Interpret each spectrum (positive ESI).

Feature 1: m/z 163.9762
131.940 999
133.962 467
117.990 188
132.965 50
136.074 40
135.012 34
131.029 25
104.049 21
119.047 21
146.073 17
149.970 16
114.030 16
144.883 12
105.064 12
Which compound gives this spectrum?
Likely inorganic or metal-containing ion. This scan alone may not settle the call. Estimated probability 0.72. RT = 16.8 min

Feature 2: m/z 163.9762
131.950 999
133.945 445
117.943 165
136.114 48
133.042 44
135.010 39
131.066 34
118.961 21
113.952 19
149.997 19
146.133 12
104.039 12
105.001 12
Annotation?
Likely inorganic or metal-containing ion. This scan alone may not settle the call. Estimated probability 0.65. RT = 16.8 min

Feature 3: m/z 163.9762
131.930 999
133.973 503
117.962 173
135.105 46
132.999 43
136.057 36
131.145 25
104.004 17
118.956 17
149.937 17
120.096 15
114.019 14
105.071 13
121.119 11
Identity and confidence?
Likely inorganic or metal-containing ion. Estimated probability 0.80. RT = 16.8 min

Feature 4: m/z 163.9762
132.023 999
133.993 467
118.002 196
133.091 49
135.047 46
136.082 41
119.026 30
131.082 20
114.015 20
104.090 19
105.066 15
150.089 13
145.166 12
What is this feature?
Likely inorganic or metal-containing ion. This scan alone may not settle the call. Estimated probability 0.72. RT = 16.9 min

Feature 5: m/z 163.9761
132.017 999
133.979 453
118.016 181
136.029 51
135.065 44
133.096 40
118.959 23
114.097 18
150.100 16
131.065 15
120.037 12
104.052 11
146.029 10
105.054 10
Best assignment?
Likely inorganic or metal-containing ion. This scan alone may not settle the call. Estimated probability 0.78. RT = 16.9 min

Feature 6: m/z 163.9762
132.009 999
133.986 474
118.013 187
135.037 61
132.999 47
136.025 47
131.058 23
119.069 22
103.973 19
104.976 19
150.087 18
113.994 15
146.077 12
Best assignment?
Likely inorganic or metal-containing ion. This scan alone may not settle the call. Estimated probability 0.75. RT = 16.9 min

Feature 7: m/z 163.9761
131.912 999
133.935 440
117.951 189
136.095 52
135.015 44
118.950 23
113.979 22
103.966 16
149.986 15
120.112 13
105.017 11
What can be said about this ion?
Likely inorganic or metal-containing ion. This scan alone may not settle the call. Estimated probability 0.69. RT = 16.9 min

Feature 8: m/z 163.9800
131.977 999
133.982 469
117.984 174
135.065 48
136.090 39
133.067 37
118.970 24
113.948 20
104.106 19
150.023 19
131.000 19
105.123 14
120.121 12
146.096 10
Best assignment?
Likely inorganic or metal-containing ion. This scan alone may not settle the call. Estimated probability 0.78. RT = 16.9 min

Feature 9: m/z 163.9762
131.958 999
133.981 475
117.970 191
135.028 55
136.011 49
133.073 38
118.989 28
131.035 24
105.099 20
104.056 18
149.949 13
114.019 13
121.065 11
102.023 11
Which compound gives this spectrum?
Likely inorganic or metal-containing ion. Estimated probability 0.80. RT = 16.9 min

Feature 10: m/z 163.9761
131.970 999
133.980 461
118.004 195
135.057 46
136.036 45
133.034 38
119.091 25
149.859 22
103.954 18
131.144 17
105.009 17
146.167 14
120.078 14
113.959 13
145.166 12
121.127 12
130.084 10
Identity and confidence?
Likely inorganic or metal-containing ion. This scan alone may not settle the call. Estimated probability 0.71. RT = 17.0 min

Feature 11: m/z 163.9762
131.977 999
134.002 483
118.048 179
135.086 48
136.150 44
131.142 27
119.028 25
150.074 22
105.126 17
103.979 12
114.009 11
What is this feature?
Likely inorganic or metal-containing ion. This scan alone may not settle the call. Estimated probability 0.64. RT = 17.0 min

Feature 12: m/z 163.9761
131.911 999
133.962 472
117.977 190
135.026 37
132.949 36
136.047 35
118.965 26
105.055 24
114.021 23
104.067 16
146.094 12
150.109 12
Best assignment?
Likely inorganic or metal-containing ion. Estimated probability 0.65. RT = 17.0 min

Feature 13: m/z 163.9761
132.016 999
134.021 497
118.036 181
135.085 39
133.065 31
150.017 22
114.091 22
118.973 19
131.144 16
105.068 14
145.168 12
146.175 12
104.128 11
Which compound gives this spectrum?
Likely inorganic or metal-containing ion. This scan alone may not settle the call. Estimated probability 0.68. RT = 17.0 min

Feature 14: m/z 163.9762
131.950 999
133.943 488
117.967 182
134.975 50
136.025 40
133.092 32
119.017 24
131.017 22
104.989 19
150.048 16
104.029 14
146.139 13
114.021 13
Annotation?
Likely inorganic or metal-containing ion. This scan alone may not settle the call. Estimated probability 0.66. RT = 17.0 min

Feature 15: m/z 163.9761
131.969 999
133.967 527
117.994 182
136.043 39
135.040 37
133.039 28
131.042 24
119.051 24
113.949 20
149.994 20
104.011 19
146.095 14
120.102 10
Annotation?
Likely inorganic or metal-containing ion. This scan alone may not settle the call. Estimated probability 0.67. RT = 17.1 min

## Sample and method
Species: Homo sapiens
Acquired on: LTQ Orbitrap Velos (Thermo Scientific)
Sample: material: maternal plasma
Title: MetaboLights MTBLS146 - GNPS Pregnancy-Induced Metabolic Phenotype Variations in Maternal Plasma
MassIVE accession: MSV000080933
